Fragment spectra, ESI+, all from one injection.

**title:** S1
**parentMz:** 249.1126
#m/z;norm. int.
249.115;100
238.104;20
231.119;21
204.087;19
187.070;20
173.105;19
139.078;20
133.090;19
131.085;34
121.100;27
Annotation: Tentative composition C14H17O4+. This scan alone may not settle the call. Much of the strong signal is not assigned to this ion. tR 160 s.

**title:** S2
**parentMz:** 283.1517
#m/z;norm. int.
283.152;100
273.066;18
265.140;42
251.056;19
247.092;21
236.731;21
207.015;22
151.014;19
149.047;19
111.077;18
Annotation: Tentative composition C15H23O5+. This ion alone may not settle the call. Much of the strong signal is not assigned to this ion. tR 161 s.

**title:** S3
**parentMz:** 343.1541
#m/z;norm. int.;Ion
341.202;12;
307.211;10;
286.103;13;
258.108;12;
209.054;11;
181.050;22;C9H9O4+
164.083;10;
163.075;100;C10H11O2+
119.049;10;C8H7O+
105.034;20;C7H5O+
Annotation: Likely formula C20H22O5 ([M+H]+, ion C20H23O5+). tR 161 s.
Possible structures for C20H22O5 [M+H]+ (probability): Di(propylene glycol) dibenzoate, CC(COCC(C)OC(=O)c1ccccc1)OC(=O)c1ccccc1 0.43; 3-(3-benzoyloxypropoxy)propyl benzoate, O=C(OCCCOCCCOC(=O)c1ccccc1)c1ccccc1 0.12; 2-(2-benzoyloxypropoxy)propyl benzoate, CC(COC(=O)c1ccccc1)OCC(C)OC(=O)c1ccccc1 0.07; something else 0.38

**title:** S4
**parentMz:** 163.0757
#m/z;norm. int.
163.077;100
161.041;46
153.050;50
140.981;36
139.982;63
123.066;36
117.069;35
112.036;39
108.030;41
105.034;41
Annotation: Tentative composition C10H11O2+. Much of the strong signal is not assigned to this ion. tR 162 s.

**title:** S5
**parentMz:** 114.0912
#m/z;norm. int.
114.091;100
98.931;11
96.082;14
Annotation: The ion is C6H12NO+. This scan alone may not settle the call. tR 162 s.

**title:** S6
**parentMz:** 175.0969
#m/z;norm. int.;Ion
175.098;63;C8H15O4+ (precursor)
157.112;15;
157.087;100;C8H13O3+ (H2O lost)
141.091;16;
131.052;14;
129.090;35;C7H13O2+ (CH2O2 lost)
128.022;30;
116.002;16;
111.080;62;C7H11O+ (CH2O2 + H2O lost)
93.070;15;C7H9+ (CH6O4 lost)
Annotation: Likely formula C8H14O4 ([M+H]+, ion C8H15O4+). tR 164 s.

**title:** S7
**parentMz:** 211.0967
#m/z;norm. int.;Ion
211.094;34;
195.027;12;
176.050;14;
171.044;11;
163.008;12;
150.065;14;
149.091;11;
149.060;100;C9H9O2+ (C2H6O2 lost)
135.840;14;
105.033;49;C7H5O+
Annotation: Tentative composition C11H15O4+. tR 165 s.

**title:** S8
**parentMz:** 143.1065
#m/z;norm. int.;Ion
143.107;49;C8H15O2+ (precursor)
125.987;18;
125.096;100;C8H13O+ (H2O lost)
124.087;12;
123.969;13;
107.083;19;
97.101;29;C7H13+ (CH2O2 lost)
96.088;13;
84.962;22;
83.086;22;C6H11+ (C2H4O2 lost)
Annotation: Likely formula C8H14O2 ([M+H]+, ion C8H15O2+). This scan alone may not settle the call. tR 166 s.
Possible structures for C8H14O2 [M+H]+ (probability): CCCC1CCCC(=O)O1 0.18; gamma-Octanolactone, CCCCC1CCC(=O)O1 0.08; 4-(2-methylpropyl)oxolan-2-one, CC(C)CC1COC(=O)C1 0.05; something else 0.69

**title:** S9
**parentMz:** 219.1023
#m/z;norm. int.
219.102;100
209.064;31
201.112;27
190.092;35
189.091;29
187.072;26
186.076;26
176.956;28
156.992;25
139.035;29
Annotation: The ion is C13H15O3+. This scan alone may not settle the call. Much of the strong signal is not assigned to this ion. tR 169 s.

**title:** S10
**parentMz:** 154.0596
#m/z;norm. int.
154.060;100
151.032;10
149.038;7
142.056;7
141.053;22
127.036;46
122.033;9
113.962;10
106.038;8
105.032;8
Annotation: Neutral losses: CH4O to 122.033. No confident formula. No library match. tR 170 s.

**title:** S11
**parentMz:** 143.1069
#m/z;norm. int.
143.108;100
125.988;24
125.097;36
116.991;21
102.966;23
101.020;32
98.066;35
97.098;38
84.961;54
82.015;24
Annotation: The ion is C8H15O2+. Much of the strong signal is not assigned to this ion. tR 172 s.

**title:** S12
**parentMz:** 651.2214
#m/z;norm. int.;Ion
632.656;9;
594.538;9;
449.148;9;C22H25O10+
404.139;10;
367.214;12;
365.130;11;
338.110;27;
337.104;100;
221.127;11;
111.083;12;
Annotation: Tentative composition C36H36NaO10+. This ion alone may not settle the call. tR 176 s.

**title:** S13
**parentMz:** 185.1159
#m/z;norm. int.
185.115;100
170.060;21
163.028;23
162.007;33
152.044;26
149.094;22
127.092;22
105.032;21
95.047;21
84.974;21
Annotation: Neutral losses: 2 H2O to 149.094. No confident formula. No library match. tR 179 s.

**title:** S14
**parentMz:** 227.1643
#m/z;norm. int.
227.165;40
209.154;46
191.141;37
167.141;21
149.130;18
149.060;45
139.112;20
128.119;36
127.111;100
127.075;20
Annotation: The ion is C13H23O3+. tR 180 s.

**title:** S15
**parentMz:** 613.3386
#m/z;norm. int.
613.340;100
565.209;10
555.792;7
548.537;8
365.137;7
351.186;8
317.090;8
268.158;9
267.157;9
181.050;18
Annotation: Tentative composition C26H54NaO14+. This ion alone may not settle the call. tR 180 s.

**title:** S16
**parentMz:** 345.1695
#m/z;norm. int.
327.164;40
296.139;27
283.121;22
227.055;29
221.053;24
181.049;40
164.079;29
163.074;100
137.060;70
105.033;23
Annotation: Likely formula C20H24O5 ([M+H]+, ion C20H25O5+). Much of the strong signal is not assigned to this ion. tR 181 s.

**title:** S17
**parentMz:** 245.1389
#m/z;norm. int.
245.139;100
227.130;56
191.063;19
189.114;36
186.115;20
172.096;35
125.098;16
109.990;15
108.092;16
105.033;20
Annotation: The ion is C12H21O5+. This scan alone may not settle the call. Much of the strong signal is not assigned to this ion. tR 184 s.

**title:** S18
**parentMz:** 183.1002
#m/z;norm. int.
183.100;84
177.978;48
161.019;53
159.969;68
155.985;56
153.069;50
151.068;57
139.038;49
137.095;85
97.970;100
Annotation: Tentative composition C10H15O3+. This scan alone may not settle the call. Much of the strong signal is not assigned to this ion. tR 186 s.

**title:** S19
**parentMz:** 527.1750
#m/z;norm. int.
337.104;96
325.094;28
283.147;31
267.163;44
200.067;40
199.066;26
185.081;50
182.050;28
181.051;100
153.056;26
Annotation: The ion is C24H31O13+. This scan alone may not settle the call. tR 188 s.

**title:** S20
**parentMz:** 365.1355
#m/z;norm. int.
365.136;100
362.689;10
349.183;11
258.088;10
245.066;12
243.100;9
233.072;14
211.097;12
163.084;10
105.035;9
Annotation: The ion is C20H22NaO5+. This ion alone may not settle the call. tR 189 s.

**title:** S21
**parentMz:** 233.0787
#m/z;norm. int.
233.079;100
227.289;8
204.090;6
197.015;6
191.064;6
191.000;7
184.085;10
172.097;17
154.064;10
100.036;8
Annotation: Tentative composition C11H14NaO4+. This ion alone may not settle the call. tR 193 s.

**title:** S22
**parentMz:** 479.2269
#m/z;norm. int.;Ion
317.172;31;C19H25O4+
299.164;33;C19H23O3+
282.158;17;
281.155;41;C19H21O2+
187.110;48;
151.078;10;
149.060;9;C9H9O2+
147.081;15;C10H11O+
133.063;28;
107.049;100;C7H7O+
Annotation: Tentative composition C25H35O9+. This scan alone may not settle the call. tR 194 s.
Possible structures for C25H34O9 [M+H]+ (probability): OCC1OC(OC(CCc2ccc(O)cc2)CC(O)CCc2ccc(O)cc2)C(O)C(O)C1O 0.24; OCC1OC(OC(CCCCc2ccc(O)c(O)c2)CCc2ccc(O)cc2)C(O)C(O)C1O 0.03; something else 0.73

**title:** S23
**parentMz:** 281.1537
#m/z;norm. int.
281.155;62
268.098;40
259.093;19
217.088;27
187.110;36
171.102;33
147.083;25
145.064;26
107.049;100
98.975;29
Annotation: Tentative composition C19H21O2+. Much of the strong signal is not assigned to this ion. tR 194 s.

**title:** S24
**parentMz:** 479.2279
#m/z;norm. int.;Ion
317.173;26;C19H25O4+
299.162;21;C19H23O3+
297.147;15;C19H21O3+
282.156;15;
281.151;76;C19H21O2+
233.081;16;C13H13O4+
187.110;26;
161.097;17;C11H13O+
147.081;16;C10H11O+
107.049;100;C7H7O+
Annotation: Tentative composition C25H35O9+. tR 195 s.
Possible structures for C25H34O9 [M+H]+ (probability): OCC1OC(OC(CCc2ccc(O)cc2)CC(O)CCc2ccc(O)cc2)C(O)C(O)C1O 0.20; OCC1OC(OC(CCc2ccc(O)cc2)C(O)CCCc2ccc(O)cc2)C(O)C(O)C1O 0.06; something else 0.74

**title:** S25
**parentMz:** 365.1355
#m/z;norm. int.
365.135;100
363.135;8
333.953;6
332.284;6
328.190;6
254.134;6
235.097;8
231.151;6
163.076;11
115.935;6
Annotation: The ion is C20H22NaO5+. This ion alone may not settle the call. tR 197 s.

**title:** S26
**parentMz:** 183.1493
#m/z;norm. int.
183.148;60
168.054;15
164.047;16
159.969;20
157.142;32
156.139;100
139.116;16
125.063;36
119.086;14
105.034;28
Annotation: The ion is C10H19N2O+. This scan alone may not settle the call. Much of the strong signal is not assigned to this ion. tR 200 s.

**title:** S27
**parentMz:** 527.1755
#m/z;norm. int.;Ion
344.102;5;
343.098;9;
326.105;4;
325.092;7;C15H17O8+
199.061;16;C9H11O5+
186.084;6;
185.080;38;C9H13O4+
182.053;14;
181.049;100;C9H9O4+
153.054;7;C8H9O3+
Annotation: [M+H]+ of C24H30O13; a weak lead is COc1cc(C(=O)OCC2OC(Oc3cc(OC)c(OC)c(OC)c3)C(O)C(O)C2O)cc(OC)c1O or something close to it. Likely class: Tannins. tR 201 s.
Possible structures for C24H30O13 [M+H]+ (probability): COc1cc(C(=O)OCC2OC(Oc3cc(OC)c(OC)c(OC)c3)C(O)C(O)C2O)cc(OC)c1O 0.12; COc1cc(OC)c(OC2OC(COC(=O)c3cc(OC)c(O)c(OC)c3)C(O)C(O)C2O)c(OC)c1 (in silico) 0.04; something else 0.84

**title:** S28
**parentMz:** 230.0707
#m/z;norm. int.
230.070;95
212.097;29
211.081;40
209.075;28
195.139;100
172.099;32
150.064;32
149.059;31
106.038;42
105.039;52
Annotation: No confident formula. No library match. tR 202 s.

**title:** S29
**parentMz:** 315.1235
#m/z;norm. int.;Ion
299.150;10;
230.069;14;
228.114;7;
185.041;8;
150.062;19;
149.060;100;C9H9O2+
143.086;10;C11H11+
107.054;9;
106.039;6;
105.034;7;C7H5O+
Annotation: Tentative composition C18H19O5+. tR 204 s.

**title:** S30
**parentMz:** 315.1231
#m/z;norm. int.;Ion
313.216;10;
299.151;10;
285.068;14;
230.067;12;
211.068;9;
193.092;9;
188.099;8;
151.067;9;
149.061;100;C9H9O2+
105.035;12;C7H5O+
Annotation: Tentative composition C18H19O5+. tR 205 s.
Possible structures for C18H18O5 [M+H]+ (probability): Diethylene glycol dibenzoate, O=C(OCCOCCOC(=O)c1ccccc1)c1ccccc1 0.16; something else 0.84

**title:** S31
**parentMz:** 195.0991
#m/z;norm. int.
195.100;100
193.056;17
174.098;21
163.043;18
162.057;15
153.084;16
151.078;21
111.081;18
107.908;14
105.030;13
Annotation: The ion is C9H16NaO3+. This ion alone may not settle the call. tR 205 s.

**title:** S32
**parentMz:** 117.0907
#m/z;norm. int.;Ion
117.091;100;C6H13O2+ (precursor)
99.079;7;C6H11O+ (H2O lost)
98.992;5;
97.065;3;
89.121;1;
89.060;14;C4H9O2+ (C2H4 lost)
87.047;5;
76.944;6;
75.043;6;C3H7O2+ (C3H6 lost)
Annotation: Likely formula C6H12O2 ([M+H]+, ion C6H13O2+). Likely class: Fatty Acyls. tR 208 s.
Possible structures for C6H12O2 [M+H]+ (probability): hexanoate, CCCCCC(=O)O 0.37; 4-Methylvaleric acid, CC(C)CCC(=O)O 0.07; 2-Methylvaleric Acid, CCCC(C)C(=O)O 0.04; 2,2-dimethylbutyric acid, CCC(C)(C)C(=O)O 0.03; 2-ethylbutyric acid, CCC(CC)C(=O)O 0.03; something else 0.46

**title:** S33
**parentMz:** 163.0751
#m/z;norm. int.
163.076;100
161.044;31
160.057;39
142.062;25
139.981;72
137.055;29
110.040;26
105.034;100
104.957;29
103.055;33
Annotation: Tentative composition C10H11O2+. Much of the strong signal is not assigned to this ion. tR 209 s.

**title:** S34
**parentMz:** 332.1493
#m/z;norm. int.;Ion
315.129;27;
313.203;11;
250.118;12;
244.087;11;
233.134;13;
223.047;11;
155.106;15;C9H15O2+
149.060;100;C9H9O2+
105.032;14;
83.086;12;C6H11+
Annotation: Tentative composition C18H22NO5+. tR 210 s.

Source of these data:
Organism or sample type: Homo sapiens
Acquired on: maXis (Bruker Daltonics maXis series)
Preparation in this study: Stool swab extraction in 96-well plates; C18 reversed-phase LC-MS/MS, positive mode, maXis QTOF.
Run details: material: human stool
Dataset: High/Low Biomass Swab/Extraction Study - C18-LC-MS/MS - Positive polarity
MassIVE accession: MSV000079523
